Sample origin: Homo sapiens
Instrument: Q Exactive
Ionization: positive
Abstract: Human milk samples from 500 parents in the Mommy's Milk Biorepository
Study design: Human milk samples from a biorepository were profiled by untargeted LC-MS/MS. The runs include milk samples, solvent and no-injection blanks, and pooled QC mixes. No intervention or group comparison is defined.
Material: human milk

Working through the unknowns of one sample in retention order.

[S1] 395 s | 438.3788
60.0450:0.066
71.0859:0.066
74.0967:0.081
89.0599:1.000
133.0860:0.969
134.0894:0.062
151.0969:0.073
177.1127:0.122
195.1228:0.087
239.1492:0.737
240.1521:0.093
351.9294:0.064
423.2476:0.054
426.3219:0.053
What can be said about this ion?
Likely formula C23H48O6 ([M+NH4]+, ion C23H52NO6+). Class: Organooxygen compounds.
Peak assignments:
- 71.0859 = C5H11+
- 151.0969 = C6H15O4+
- 195.1228 = C8H19O5+
- 239.1492 = C10H23O6+
Candidates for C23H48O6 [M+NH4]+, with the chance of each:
- 2-[2-[2-[2-(2-tridecoxyethoxy)ethoxy]ethoxy]ethoxy]ethanol, CCCCCCCCCCCCCOCCOCCOCCOCCOCCO, p=13%
- CCCCCCCCCCCC(C)OCCOCCOCCOCCOCCO (in silico), p=8%
- CCCCCCCC(CCCCC)OCCOCCOCCOCCOCCO, p=3%
- something else, p=76%

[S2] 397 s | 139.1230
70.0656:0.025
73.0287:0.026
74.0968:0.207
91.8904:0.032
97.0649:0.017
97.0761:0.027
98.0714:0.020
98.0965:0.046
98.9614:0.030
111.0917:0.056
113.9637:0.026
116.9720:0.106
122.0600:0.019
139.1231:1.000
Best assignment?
Best ion formula, uncertain: C8H15N2+.
Peak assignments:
- 70.0656 = C4H8N+ loss of C4H7N
- 74.0968 = C4H12N+ loss of C4H3N
- 97.0761 = C5H9N2+ loss of C3H6
- 98.0965 = C6H12N+ loss of C2H3N
- 111.0917 = C6H11N2+ loss of C2H4
- 139.1231 = C8H15N2+ (precursor)

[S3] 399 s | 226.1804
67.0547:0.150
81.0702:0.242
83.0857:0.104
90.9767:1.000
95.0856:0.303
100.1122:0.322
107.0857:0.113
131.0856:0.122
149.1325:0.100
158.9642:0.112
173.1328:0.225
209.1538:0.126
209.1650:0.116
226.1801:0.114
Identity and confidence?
Best ion formula, uncertain: C13H24NO2+.
Peak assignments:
- 67.0547 = C5H7+
- 81.0702 = C6H9+
- 83.0857 = C6H11+
- 95.0856 = C7H11+
- 100.1122 = C6H14N+
- 107.0857 = C8H11+
- 131.0856 = C10H11+ loss of C3H13NO2
- 149.1325 = C11H17+ loss of C2H7NO2
- 173.1328 = C13H17+ loss of 2 H2O + NH3
- 209.1538 = C13H21O2+ loss of NH3
- 226.1801 = C13H24NO2+ (precursor)

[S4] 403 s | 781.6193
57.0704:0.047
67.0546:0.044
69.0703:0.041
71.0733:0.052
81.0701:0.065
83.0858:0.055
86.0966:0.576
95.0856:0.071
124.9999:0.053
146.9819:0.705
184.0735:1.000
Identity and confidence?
Fragments with one fitting formula: 95.0856 C7H11+, 86.0966 C5H12N+, 83.0858 C6H11+, 81.0701 C6H9+. Formula: undetermined. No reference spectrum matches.

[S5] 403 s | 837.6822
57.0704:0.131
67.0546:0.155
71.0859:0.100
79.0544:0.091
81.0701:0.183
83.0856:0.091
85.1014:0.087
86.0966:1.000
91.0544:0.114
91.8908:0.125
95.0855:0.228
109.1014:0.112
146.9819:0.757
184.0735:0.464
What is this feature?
Fragments with one fitting formula: 109.1014 C8H13+, 95.0855 C7H11+, 91.0544 C7H7+, 86.0966 C5H12N+, 85.1014 C6H13+, 83.0856 C6H11+, 81.0701 C6H9+, 79.0544 C6H7+, 71.0859 C5H11+, 67.0546 C5H7+, 57.0704 C4H9+. Formula: undetermined. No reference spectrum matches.

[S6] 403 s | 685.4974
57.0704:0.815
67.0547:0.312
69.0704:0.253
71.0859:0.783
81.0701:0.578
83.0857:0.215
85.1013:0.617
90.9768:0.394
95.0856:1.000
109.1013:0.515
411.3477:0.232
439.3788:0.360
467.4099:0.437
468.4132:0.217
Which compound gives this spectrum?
Fragments with one fitting formula: 109.1013 C8H13+, 95.0856 C7H11+, 85.1013 C6H13+, 83.0857 C6H11+, 81.0701 C6H9+, 71.0859 C5H11+, 69.0704 C5H9+, 67.0547 C5H7+, 57.0704 C4H9+. Ranked ion formulas (unconfirmed): C35H70N2NaO9+ (score 0.22, explains 84%). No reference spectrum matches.

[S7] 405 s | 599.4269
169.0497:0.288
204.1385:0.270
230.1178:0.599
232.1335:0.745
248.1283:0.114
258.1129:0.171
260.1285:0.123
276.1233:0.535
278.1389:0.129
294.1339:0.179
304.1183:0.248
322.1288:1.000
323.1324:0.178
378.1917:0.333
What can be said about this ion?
Fragments with one fitting formula: 169.0497 C8H9O4+. Formula: undetermined. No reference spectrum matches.

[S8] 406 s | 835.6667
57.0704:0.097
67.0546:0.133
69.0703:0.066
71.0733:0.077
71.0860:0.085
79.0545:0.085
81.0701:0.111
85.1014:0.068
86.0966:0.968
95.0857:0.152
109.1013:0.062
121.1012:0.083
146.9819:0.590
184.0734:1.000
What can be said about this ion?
Best ion formula, uncertain: C47H93N2NaO6P+.
Peak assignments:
- 57.0704 = C4H9+
- 67.0546 = C5H7+
- 69.0703 = C5H9+
- 71.0860 = C5H11+
- 79.0545 = C6H7+
- 81.0701 = C6H9+
- 85.1014 = C6H13+
- 86.0966 = C5H12N+
- 95.0857 = C7H11+
- 109.1013 = C8H13+
- 121.1012 = C9H13+
- 146.9819 = C2H5NaO4P+
